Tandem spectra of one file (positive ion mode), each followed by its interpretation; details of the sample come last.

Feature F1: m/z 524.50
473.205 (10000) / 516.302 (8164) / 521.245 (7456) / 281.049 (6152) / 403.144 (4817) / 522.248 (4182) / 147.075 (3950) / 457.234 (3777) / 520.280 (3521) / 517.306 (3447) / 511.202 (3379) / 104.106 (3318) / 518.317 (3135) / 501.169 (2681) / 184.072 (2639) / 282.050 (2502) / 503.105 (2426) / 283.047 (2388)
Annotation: Likely siloxane background ion. A better scan would help confirm this. Confidence 0.93. Retention time: 16.3 min.

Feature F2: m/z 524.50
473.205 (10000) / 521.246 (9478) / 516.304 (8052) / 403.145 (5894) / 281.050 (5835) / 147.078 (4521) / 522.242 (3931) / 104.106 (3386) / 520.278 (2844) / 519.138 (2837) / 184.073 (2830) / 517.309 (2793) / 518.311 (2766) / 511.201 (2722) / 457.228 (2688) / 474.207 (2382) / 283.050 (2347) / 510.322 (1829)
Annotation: Likely siloxane background ion. A better scan would help confirm this. Confidence 0.93. Retention time: 16.4 min.

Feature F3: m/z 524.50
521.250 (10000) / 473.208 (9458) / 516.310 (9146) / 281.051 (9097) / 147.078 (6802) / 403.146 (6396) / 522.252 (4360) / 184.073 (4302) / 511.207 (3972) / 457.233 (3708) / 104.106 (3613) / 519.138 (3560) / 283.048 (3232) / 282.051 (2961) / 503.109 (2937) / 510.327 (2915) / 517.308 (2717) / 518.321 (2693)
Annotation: Likely siloxane background ion. A better scan would help confirm this. Confidence 0.93. Retention time: 16.4 min.

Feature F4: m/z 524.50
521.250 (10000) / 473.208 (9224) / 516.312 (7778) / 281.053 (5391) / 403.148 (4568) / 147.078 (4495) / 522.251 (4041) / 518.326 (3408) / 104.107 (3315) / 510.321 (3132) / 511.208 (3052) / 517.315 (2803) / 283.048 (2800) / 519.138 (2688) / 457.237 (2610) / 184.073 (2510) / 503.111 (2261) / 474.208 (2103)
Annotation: Likely siloxane background ion. A better scan would help confirm this. Confidence 0.93. Retention time: 16.4 min.

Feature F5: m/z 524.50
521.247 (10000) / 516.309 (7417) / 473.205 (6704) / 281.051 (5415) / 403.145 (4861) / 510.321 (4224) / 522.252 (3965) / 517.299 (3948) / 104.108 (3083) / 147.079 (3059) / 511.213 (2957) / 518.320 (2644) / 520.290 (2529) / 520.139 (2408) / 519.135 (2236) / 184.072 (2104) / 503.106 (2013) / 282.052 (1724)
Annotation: Likely siloxane background ion. A better scan would help confirm this. Confidence 0.93. Retention time: 16.4 min.

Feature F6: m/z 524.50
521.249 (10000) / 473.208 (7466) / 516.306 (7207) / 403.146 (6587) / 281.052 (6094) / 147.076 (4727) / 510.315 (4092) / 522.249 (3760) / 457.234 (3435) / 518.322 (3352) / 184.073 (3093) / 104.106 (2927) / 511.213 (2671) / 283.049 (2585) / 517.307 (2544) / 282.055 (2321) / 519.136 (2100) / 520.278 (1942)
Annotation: Likely siloxane background ion. A better scan would help confirm this. Confidence 0.93. Retention time: 16.4 min.

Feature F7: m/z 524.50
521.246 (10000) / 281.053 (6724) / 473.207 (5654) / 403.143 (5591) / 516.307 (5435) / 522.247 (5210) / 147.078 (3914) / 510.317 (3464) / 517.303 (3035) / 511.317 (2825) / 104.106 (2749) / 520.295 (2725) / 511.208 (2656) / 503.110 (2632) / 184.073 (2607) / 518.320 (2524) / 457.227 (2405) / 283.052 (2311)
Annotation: Likely siloxane background ion. A better scan would help confirm this. Confidence 0.93. Retention time: 16.4 min.

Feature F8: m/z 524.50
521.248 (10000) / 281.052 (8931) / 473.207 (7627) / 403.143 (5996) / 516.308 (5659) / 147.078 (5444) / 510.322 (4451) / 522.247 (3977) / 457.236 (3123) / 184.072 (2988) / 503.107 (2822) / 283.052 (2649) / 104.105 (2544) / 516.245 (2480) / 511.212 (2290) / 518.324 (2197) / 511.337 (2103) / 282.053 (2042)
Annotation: Likely siloxane background ion. A better scan would help confirm this. Confidence 0.93. Retention time: 16.4 min.

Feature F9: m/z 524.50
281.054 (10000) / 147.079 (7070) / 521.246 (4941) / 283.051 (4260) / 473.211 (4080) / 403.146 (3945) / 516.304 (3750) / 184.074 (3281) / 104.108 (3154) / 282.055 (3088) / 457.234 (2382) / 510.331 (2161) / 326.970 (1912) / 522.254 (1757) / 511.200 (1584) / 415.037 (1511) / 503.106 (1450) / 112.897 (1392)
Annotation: Likely siloxane background ion. A better scan would help confirm this. Confidence 0.93. Retention time: 16.4 min.

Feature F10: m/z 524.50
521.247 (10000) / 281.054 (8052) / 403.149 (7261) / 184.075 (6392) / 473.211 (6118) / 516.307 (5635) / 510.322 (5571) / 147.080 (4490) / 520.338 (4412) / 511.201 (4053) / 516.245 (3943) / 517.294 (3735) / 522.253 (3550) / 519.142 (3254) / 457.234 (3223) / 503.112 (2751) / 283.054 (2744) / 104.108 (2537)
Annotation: Likely siloxane background ion. A better scan would help confirm this. Confidence 0.93. Retention time: 16.5 min.

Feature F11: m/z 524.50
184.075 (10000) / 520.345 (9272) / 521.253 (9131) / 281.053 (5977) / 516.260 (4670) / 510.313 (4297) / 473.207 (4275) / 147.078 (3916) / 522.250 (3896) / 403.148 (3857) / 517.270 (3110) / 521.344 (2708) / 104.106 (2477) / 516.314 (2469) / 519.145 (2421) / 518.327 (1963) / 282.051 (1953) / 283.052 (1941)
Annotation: Likely siloxane background ion. A better scan would help confirm this. Confidence 0.93. Retention time: 16.5 min.

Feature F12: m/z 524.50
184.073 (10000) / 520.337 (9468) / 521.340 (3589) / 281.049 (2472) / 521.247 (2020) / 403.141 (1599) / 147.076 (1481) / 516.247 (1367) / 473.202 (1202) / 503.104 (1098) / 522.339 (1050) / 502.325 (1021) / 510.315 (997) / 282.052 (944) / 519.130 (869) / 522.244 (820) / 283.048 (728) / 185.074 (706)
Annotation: Likely siloxane background ion. A better scan would help confirm this. Confidence 0.93. Retention time: 16.5 min.

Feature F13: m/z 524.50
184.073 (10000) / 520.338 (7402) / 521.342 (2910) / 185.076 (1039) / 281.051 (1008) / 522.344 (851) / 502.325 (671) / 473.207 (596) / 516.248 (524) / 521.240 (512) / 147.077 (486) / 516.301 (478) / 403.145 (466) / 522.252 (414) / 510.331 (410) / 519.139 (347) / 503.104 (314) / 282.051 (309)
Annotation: Likely siloxane background ion. A better scan would help confirm this. Confidence 0.93. Retention time: 16.5 min.

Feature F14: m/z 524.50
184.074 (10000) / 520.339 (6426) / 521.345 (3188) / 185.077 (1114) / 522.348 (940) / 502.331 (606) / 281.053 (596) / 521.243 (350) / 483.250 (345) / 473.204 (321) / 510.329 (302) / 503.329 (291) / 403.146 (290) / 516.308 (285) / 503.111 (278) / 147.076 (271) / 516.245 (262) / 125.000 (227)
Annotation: Likely siloxane background ion. A better scan would help confirm this. Confidence 0.93. Retention time: 16.5 min.

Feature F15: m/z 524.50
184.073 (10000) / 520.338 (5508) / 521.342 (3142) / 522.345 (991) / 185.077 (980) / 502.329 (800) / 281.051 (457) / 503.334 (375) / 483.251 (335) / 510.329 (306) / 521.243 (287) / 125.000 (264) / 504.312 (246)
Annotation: Likely siloxane background ion. A better scan would help confirm this. Confidence 0.93. Retention time: 16.5 min.

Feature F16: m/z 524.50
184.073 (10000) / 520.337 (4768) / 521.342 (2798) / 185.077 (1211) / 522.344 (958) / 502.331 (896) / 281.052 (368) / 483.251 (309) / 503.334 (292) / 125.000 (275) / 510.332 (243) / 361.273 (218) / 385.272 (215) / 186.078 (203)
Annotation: Likely siloxane background ion. A better scan would help confirm this. Confidence 0.93. Retention time: 16.5 min.

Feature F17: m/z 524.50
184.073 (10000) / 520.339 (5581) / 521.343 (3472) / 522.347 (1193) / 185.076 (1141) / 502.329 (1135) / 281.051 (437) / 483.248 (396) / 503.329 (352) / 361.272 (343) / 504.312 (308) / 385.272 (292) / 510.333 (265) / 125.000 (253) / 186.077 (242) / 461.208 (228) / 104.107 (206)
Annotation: Likely siloxane background ion. A better scan would help confirm this. Confidence 0.93. Retention time: 16.5 min.

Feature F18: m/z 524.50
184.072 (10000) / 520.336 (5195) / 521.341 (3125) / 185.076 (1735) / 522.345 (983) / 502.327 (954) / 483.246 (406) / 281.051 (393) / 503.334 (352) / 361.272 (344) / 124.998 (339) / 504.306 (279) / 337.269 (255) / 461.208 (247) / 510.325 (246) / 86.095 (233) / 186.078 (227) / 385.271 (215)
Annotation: Likely siloxane background ion. A better scan would help confirm this. Confidence 0.93. Retention time: 16.5 min.

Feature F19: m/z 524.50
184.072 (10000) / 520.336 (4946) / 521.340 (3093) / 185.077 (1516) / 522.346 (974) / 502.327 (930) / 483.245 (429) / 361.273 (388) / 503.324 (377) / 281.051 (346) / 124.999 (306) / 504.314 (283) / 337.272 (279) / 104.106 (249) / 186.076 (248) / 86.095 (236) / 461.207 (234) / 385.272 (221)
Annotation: Likely siloxane background ion. A better scan would help confirm this. Confidence 0.93. Retention time: 16.6 min.

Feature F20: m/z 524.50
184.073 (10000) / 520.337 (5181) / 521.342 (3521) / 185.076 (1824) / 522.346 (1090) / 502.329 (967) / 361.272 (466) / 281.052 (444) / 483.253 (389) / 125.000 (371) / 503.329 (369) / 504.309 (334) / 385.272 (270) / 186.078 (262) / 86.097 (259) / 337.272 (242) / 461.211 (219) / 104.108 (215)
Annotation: Likely siloxane background ion. A better scan would help confirm this. Confidence 0.93. Retention time: 16.6 min.

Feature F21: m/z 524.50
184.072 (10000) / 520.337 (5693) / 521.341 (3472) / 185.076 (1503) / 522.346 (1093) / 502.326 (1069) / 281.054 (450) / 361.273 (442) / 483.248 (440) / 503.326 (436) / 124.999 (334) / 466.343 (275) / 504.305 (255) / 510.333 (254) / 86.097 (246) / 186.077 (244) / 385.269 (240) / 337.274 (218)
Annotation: Likely siloxane background ion. A better scan would help confirm this. Confidence 0.93. Retention time: 16.6 min.

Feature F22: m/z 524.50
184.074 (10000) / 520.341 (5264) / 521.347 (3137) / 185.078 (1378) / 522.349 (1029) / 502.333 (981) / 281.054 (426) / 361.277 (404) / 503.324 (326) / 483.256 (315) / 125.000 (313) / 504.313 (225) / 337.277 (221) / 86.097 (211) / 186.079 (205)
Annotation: Likely siloxane background ion. A better scan would help confirm this. Confidence 0.93. Retention time: 16.6 min.

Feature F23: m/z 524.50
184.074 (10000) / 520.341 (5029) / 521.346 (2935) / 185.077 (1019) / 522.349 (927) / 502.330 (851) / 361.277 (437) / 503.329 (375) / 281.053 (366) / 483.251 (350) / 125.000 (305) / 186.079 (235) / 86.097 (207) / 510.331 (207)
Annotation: Likely siloxane background ion. A better scan would help confirm this. Confidence 0.93. Retention time: 16.6 min.

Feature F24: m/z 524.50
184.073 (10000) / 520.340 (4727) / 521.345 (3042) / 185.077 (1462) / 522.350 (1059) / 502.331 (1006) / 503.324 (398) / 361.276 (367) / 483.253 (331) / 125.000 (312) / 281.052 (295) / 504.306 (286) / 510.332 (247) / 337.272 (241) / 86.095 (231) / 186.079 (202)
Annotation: Likely siloxane background ion. A better scan would help confirm this. Confidence 0.93. Retention time: 16.6 min.

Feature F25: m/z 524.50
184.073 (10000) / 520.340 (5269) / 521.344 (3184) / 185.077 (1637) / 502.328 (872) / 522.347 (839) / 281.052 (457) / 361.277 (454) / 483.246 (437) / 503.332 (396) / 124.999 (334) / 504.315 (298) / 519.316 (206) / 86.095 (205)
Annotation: Likely siloxane background ion. A better scan would help confirm this. Confidence 0.93. Retention time: 16.6 min.

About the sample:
Source: Homo sapiens
MS platform: TripleTOF 5600+
Clinical group: NASH with hepatocellular carcinoma
Material: serum
Method: SWATH positive mode
Title: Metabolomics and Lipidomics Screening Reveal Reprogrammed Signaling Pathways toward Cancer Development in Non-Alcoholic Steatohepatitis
Keywords: NASH, HCC, Cancer, Metabolomics
